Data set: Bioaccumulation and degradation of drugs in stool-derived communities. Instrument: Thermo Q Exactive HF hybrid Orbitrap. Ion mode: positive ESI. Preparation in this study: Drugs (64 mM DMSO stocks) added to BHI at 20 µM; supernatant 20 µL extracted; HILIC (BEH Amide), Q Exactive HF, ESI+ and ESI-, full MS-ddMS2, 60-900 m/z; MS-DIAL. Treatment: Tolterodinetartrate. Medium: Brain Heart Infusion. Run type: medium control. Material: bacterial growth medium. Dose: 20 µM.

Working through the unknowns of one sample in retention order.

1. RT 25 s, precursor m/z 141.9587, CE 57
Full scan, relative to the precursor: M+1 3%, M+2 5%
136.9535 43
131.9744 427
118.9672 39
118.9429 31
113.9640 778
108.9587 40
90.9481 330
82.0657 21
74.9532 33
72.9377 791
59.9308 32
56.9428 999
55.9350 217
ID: Reads as inorganic or metal-containing ion. Confidence 0.80.

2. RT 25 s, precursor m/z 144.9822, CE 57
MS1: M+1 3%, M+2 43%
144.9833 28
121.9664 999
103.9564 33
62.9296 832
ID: Reads as inorganic or metal-containing ion. Confidence 0.80.

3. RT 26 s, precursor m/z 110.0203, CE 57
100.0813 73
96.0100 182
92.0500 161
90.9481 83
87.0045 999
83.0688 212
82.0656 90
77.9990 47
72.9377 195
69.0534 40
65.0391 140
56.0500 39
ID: Probably not a sample metabolite as such: magnesium adduct ion, MgC2H4N3O+. This scan alone may not settle the call. Confidence 0.90.

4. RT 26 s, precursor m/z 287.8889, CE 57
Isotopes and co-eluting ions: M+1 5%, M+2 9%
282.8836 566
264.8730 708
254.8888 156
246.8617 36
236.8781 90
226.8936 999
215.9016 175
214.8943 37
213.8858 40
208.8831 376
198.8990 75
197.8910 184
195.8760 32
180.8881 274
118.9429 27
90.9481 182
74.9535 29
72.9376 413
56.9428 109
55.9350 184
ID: Reads as inorganic or metal-containing ion. Confidence 0.80.

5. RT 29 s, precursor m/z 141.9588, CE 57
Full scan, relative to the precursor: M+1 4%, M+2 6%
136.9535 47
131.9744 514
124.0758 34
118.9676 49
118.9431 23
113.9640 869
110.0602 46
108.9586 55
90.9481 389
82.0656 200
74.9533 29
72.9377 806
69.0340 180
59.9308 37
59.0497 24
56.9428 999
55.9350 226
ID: Reads as inorganic or metal-containing ion. Confidence 0.80.

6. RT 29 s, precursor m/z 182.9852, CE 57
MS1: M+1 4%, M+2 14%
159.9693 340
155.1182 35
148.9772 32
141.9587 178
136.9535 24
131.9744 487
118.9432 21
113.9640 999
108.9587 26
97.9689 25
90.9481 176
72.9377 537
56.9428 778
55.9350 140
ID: Reads as inorganic or metal-containing ion. Confidence 0.80.

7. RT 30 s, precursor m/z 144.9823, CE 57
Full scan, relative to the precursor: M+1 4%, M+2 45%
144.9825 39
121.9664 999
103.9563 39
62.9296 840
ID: Reads as inorganic or metal-containing ion. Confidence 0.80.

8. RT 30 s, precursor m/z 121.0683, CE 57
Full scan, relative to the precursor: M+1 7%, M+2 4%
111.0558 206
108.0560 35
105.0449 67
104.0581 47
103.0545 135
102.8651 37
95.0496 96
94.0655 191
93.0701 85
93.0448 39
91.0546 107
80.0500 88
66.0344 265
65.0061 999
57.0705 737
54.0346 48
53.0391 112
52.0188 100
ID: Candidate ion formulas, none certain: C5H13OS+ (score 0.48, explains 32%). Mass differences fit C4H8 to 65.0061. By mass alone: 57.0705 C4H9+.
